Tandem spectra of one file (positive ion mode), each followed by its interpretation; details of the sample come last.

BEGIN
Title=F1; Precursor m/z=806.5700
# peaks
806.5665   204 C44H82NNaO8P+ (precursor)
747.4940   423 C41H73NaO8P+ (loss of C3H9N)
623.5018   999
601.5196   223 C39H69O4+
491.2534   22
313.2744   26
184.0736   182
146.9820   403 C2H5NaO4P+
END
Probably PC 36:3, C44H82NO8P, as [M+Na]+. Elutes at 19.9 min.

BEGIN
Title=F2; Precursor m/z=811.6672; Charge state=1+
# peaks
793.7379   232
752.6168   130 C44H85N2O5P+•
751.6191   218
627.6275   27
184.0971   999 C9H14NO3+
END
Probably SM 42:3;O2, C47H91N2O6P, as [M+H]+. This scan alone may not settle the call. Elutes at 22.2 min.

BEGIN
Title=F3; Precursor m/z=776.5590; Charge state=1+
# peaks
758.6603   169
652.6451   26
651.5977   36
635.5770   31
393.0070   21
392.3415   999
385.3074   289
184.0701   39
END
Composition C45H79NO7P+; not identified further. Class: Glycerophospholipids. This scan alone may not settle the call. Elutes at 21.6 min.

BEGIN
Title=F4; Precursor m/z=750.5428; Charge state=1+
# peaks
732.6478   187
390.9231   31
390.3128   999 C21H45NO3P+
387.4016   39
364.3043   88
361.2953   211
END
A weak lead: PE 38:4, C43H78NO8P, [M+H-H2O]+. Elutes at 20.5 min.

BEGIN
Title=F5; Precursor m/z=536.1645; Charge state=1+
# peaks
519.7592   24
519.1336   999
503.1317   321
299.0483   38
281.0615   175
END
Reads as siloxane background ion. This scan alone may not settle the call. Elutes at 18.9 min.

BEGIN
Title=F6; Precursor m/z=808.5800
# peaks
808.5842   394 C44H84NNaO8P+ (precursor)
749.5099   641 C41H75NaO8P+ (loss of C3H9N)
625.5168   999
603.5352   290 C39H71O4+
465.2378   36
184.0736   107
146.9820   528 C2H5NaO4P+
END
Ion formula probably C44H84NNaO8P+. Class: Glycerophospholipids. Elutes at 21.1 min.

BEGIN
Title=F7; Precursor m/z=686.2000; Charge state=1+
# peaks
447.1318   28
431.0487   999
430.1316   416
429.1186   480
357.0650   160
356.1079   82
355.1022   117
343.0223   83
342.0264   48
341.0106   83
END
Reads as siloxane background ion. This scan alone may not settle the call. Elutes at 21.7 min.

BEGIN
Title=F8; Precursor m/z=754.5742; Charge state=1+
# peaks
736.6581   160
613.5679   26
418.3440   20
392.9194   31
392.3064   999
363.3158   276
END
Composition C43H81NO7P+; not identified further. Class: Glycerophospholipids. This scan alone may not settle the call. Elutes at 22.5 min.

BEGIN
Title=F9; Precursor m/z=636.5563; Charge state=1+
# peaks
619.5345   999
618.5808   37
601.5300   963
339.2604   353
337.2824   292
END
Ion formula probably C39H74NO5+. Much of the strong signal is not assigned to this ion. Elutes at 22.7 min.

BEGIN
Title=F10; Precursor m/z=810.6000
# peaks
810.5996   390 C44H86NNaO8P+ (precursor)
751.5251   624 C41H77NaO8P+ (loss of C3H9N)
750.5679   30
627.5325   999 C39H72NaO4+
626.5742   33
605.5510   462 C39H73O4+
467.2526   49 C23H41NaO6P+
184.0736   144
146.9820   852 C2H5NaO4P+
END
Ion formula probably C44H86NNaO8P+. This scan alone may not settle the call. Elutes at 22.2 min.

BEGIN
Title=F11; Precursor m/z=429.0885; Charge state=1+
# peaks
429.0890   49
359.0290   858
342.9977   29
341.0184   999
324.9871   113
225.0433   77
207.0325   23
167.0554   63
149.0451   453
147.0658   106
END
Reads as siloxane background ion. Elutes at 21.8 min.

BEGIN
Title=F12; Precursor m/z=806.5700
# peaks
806.5681   335 C44H82NNaO8P+ (precursor)
747.4940   552 C41H73NaO8P+ (loss of C3H9N)
623.5018   999
601.5196   277 C39H69O4+
465.2378   33
184.0736   45
146.9820   509 C2H5NaO4P+
END
Probably PC 36:3, C44H82NO8P, as [M+Na]+. Elutes at 19.4 min.

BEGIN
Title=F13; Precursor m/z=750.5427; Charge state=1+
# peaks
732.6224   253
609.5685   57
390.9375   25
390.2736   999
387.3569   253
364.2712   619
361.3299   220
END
Ion formula probably C43H77NO7P+. This scan alone may not settle the call. Elutes at 20.3 min.

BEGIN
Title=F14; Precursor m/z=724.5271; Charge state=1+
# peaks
706.5613   167
583.5382   23
364.9225   24
364.2643   999 C25H34NO+
361.3371   276
END
Ion formula probably C41H75NO7P+. Class: Glycerophospholipids. Elutes at 20.2 min.

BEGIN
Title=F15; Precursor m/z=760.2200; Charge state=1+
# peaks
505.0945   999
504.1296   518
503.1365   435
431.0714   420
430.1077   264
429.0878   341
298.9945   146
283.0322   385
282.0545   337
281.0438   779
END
Reads as siloxane background ion. This scan alone may not settle the call. Elutes at 22.8 min.

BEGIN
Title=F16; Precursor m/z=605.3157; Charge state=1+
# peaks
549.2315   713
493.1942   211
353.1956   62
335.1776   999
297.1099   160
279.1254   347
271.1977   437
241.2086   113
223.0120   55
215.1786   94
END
Composition C33H51O6P2+; not identified further. This scan alone may not settle the call. Elutes at 20.6 min.

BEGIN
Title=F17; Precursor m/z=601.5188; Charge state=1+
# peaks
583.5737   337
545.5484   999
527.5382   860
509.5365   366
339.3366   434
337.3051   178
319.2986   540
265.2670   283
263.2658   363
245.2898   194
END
Ion formula probably C39H69O4+. This scan alone may not settle the call. Elutes at 22.5 min.

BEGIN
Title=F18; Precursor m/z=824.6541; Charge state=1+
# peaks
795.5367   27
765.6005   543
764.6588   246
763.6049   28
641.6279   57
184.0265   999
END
Ion formula probably C48H91NO7P+. This scan alone may not settle the call. Much of the strong signal is not assigned to this ion. Elutes at 22.7 min.

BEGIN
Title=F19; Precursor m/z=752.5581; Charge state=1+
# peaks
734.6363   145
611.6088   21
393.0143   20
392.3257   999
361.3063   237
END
Composition C43H79NO7P+; not identified further. This scan alone may not settle the call. Elutes at 21.9 min.

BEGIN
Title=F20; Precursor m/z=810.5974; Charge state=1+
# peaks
810.6008   58 C44H86NNaO8P+ (precursor)
752.5316   39
751.5249   177 C41H77NaO8P+ (loss of C3H9N)
628.5375   128
627.5324   629 C39H72NaO4+
606.5553   97
605.5514   470 C39H73O4+
467.2542   55 C23H41NaO6P+
184.0737   549
146.9821   999 C2H5NaO4P+
END
Composition C44H86NNaO8P+; not identified further. This scan alone may not settle the call. Elutes at 22.0 min.

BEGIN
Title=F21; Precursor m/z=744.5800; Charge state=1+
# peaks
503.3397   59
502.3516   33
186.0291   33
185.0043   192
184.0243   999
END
Ion formula probably C42H81NO7P+. What was isolated is the M+2 isotope of that ion. Elutes at 20.0 min.

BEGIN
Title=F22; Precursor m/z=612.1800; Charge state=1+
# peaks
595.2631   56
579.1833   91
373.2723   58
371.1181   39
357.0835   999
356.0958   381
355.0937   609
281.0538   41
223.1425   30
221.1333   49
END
Reads as siloxane background ion. This scan alone may not settle the call. Elutes at 20.7 min.

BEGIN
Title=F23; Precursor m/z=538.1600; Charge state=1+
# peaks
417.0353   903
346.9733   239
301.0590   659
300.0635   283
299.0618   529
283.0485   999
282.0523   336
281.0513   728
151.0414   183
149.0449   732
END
Small ions: 149.0449 C5H9O5+. No confident formula. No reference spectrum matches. Elutes at 18.9 min.

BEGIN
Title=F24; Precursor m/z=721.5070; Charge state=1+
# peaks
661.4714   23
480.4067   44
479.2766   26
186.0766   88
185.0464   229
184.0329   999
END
Ion formula probably C38H73O12+. This scan alone may not settle the call. Much of the strong signal is not assigned to this ion. Elutes at 21.4 min.

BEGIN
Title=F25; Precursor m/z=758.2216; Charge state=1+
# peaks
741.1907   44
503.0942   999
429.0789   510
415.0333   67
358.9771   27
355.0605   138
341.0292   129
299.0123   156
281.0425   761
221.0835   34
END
Reads as siloxane background ion. This scan alone may not settle the call. Elutes at 22.8 min.

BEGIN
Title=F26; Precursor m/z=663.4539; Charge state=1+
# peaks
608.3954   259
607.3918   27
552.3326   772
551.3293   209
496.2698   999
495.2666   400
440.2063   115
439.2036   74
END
Likely Tris(2,4-di-tert-butylphenyl)phosphate, CC(C)(C)c1ccc(OP(=O)(Oc2ccc(C(C)(C)C)cc2C(C)(C)C)Oc2ccc(C(C)(C)C)cc2C(C)(C)C)c(C(C)(C)C)c1 (C42H63O4P, [M+H]+). Elutes at 21.2 min.

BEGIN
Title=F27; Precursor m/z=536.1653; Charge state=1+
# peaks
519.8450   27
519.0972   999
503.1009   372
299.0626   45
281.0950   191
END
Reads as siloxane background ion. This scan alone may not settle the call. Elutes at 18.7 min.

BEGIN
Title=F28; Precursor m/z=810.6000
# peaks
752.6248   23
751.5403   561
750.5430   999 C43H77NO7P+ (loss of C3H8O)
749.6443   96
627.6664   65
626.6495   129
625.7937   34
184.0931   230
END
Probably PC 38:4, C46H84NO8P, as [M+H]+. Elutes at 21.0 min.

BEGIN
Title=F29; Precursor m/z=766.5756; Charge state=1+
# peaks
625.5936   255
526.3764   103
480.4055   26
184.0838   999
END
Ion formula probably C44H81NO7P+. Much of the strong signal is not assigned to this ion. Elutes at 19.7 min.

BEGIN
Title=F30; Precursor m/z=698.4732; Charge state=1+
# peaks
655.4299   999 C34H65NaO8P+ (loss of C2H5N)
575.4792   50 C33H68O5P+
557.4673   285 C31H67NaO4P+
535.4785   27
163.9861   93
END
Ion C36H70NNaO8P+, likely [M+Na]+ of C36H70NO8P; structure open. Class: Glycerophospholipids. This scan alone may not settle the call. Elutes at 18.1 min.

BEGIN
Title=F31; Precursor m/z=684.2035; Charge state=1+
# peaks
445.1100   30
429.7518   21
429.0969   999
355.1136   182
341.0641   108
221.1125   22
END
Reads as siloxane background ion. This scan alone may not settle the call. Elutes at 21.7 min.

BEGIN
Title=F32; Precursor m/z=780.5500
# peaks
780.5512   440 C42H80NNaO8P+ (precursor)
721.4802   731 C39H71NaO8P+ (loss of C3H9N)
597.4857   999
575.5024   318
534.1674   60
452.8309   60
447.3009   57 C25H45NaO3P+
259.8346   58
206.1629   58
146.9817   556 C2H5NaO4P+
END
Ion C42H80NNaO8P+, likely [M+Na]+ of C42H80NO8P; structure open. Elutes at 19.0 min.

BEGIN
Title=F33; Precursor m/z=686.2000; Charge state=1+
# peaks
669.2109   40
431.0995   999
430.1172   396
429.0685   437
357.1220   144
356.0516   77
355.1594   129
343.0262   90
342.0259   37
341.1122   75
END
Reads as siloxane background ion. This scan alone may not settle the call. Elutes at 21.9 min.

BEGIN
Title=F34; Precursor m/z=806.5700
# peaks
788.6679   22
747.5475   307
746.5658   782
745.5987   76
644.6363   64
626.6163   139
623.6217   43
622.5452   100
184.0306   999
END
Ion formula probably C46H81NO8P+. Elutes at 18.2 min.

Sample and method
Sample origin: Homo sapiens
MS platform: LTQ Velos ETD
Study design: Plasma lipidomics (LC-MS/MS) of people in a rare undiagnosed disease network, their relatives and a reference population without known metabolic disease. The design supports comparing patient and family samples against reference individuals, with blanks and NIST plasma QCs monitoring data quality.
Material: blood plasma
Method: LC-MS/MS lipidomics positive mode
Clinical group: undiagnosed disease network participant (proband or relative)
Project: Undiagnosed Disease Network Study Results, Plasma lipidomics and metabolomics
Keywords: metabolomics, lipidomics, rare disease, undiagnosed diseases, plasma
